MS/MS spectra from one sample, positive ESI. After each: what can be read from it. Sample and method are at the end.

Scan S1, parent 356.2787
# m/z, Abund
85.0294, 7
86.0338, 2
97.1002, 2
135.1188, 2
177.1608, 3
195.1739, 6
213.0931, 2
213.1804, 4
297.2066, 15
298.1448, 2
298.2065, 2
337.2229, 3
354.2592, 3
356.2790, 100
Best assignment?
Ion formula probably C20H38NO4+. tR 4.9 min.

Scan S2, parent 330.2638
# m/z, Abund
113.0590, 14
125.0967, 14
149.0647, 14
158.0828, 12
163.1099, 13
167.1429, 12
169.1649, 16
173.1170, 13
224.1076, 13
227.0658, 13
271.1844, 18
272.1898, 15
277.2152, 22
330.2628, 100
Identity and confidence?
Ion formula probably C18H36NO4+. This scan alone may not settle the call. tR 4.7 min.

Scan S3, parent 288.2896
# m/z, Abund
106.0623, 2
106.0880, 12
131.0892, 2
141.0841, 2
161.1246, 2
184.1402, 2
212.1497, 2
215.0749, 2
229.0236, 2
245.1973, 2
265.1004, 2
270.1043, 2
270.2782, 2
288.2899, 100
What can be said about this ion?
Ion formula probably C17H38NO2+. tR 4.8 min.

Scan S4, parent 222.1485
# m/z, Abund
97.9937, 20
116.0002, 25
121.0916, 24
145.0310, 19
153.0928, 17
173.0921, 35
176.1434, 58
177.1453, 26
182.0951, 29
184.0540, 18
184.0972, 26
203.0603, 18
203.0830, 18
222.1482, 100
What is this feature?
Ion formula probably C13H20NO2+. Some main peaks are unassigned, so the spectrum may be mixed. tR 4.8 min.

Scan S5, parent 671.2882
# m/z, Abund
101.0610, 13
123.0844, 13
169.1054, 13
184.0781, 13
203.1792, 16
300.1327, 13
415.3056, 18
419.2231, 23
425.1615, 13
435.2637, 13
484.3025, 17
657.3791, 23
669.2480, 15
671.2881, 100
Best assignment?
Ion C30H48NaO15+, likely [M+Na]+ of C30H48O15; structure open. Class: Carboxylic acids and derivatives. Another ion of the same compound would help confirm this. Estimated probability 0.89. tR 4.9 min.
Fragment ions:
  101.0610 C5H9O2+
  435.2637 C21H39O9+
  671.2881 C30H48NaO15+ precursor

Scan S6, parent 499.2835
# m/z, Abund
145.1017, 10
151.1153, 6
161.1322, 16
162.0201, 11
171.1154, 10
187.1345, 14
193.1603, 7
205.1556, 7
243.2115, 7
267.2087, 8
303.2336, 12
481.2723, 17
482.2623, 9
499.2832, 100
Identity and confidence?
Mass differences fit H2O to 481.2723. Candidate ion formulas, none certain: C25H43N2O6S+ 0.36. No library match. tR 4.7 min.

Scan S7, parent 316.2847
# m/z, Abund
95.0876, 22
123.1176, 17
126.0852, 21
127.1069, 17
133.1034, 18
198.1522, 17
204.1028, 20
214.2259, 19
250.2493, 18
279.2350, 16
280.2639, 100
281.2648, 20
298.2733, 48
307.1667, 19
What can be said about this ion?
Ion formula probably C18H38NO3+. Some main peaks are unassigned, so the spectrum may be mixed. tR 4.8 min.

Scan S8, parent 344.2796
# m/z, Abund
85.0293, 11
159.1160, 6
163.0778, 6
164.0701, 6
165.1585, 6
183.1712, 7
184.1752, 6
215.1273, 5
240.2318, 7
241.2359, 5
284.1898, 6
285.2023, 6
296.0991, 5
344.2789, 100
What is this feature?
Ion formula probably C19H38NO4+. tR 4.9 min.

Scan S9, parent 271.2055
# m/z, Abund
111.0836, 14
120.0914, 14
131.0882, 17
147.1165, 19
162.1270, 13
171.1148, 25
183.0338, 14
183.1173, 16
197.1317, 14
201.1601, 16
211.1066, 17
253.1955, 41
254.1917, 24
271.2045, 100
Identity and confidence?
Ion formula probably C19H27O+. Some main peaks are unassigned, so the spectrum may be mixed. tR 4.8 min.

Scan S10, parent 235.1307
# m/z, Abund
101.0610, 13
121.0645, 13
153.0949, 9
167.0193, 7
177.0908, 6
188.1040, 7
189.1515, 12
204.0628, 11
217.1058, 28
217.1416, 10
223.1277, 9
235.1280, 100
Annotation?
Composition C12H20NaO3+; not identified further. Another ion of the same compound would help confirm this. tR 4.9 min.

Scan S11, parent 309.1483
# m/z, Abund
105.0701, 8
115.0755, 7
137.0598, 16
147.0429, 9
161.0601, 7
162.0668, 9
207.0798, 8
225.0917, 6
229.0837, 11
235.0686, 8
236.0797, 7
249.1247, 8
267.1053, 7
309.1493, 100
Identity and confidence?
Ion formula probably C20H21O3+. This scan alone may not settle the call. tR 4.8 min.

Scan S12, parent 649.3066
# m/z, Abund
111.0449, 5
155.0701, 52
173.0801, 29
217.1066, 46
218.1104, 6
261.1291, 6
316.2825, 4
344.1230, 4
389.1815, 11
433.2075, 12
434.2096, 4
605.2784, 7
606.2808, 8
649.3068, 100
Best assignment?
Ion formula probably C30H49O15+. Estimated probability 0.66. tR 4.8 min.
Fragment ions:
  111.0449 C6H7O2+
  155.0701 C8H11O3+
  173.0801 C8H13O4+
  217.1066 C10H17O5+
  261.1291 C19H17O+
  389.1815 C18H29O9+
  433.2075 C20H33O10+
  605.2784 C28H45O14+
  649.3068 C30H49O15+ precursor
Structure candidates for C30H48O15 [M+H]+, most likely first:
  22% O=C1CCCCC(=O)OCCOCCOC(=O)CCCCC(=O)OCCOCCOC(=O)CCCCC(=O)OCCOCCO1 (in silico)
  78% not listed

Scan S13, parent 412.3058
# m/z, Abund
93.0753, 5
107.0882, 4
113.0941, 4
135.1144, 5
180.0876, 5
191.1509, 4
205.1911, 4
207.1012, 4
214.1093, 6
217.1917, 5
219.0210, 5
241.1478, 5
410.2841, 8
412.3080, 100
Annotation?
Ion formula probably C23H42NO5+. This scan alone may not settle the call. tR 4.7 min.

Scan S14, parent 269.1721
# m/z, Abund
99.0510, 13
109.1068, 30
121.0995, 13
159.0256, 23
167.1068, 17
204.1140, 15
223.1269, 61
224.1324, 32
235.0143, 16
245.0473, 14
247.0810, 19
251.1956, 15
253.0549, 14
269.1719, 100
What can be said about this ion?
Ion formula probably C15H25O4+. The call may need more than this one scan. Some main peaks are unassigned, so the spectrum may be mixed. tR 4.7 min.

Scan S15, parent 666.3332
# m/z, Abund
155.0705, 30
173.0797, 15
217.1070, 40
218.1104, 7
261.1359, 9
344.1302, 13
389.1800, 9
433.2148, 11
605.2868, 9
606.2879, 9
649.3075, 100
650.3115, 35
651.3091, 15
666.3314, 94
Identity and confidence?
Ion C30H52NO15+, likely [M+NH4]+ of C30H48O15; structure open. Class: Carboxylic acids and derivatives. Estimated probability 0.86. tR 4.8 min.
Fragment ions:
  155.0705 C8H11O3+
  173.0797 C8H13O4+
  217.1070 C10H17O5+
  389.1800 C18H29O9+
  605.2868 C28H45O14+
  649.3075 C30H49O15+
  666.3314 C30H52NO15+ precursor
Structure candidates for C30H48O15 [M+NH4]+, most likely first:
  21% O=C1CCCCC(=O)OCCOCCOC(=O)CCCCC(=O)OCCOCCOC(=O)CCCCC(=O)OCCOCCO1 (in silico)
  79% not listed

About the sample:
Species: Homo sapiens
Instrument: maXis
Time: Week 8
Clinical group: healthy
Material: skin swab, armpit
Method: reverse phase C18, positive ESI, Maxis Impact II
Data set: Lululemon clothes study
Tags: clothes, beauty
MassIVE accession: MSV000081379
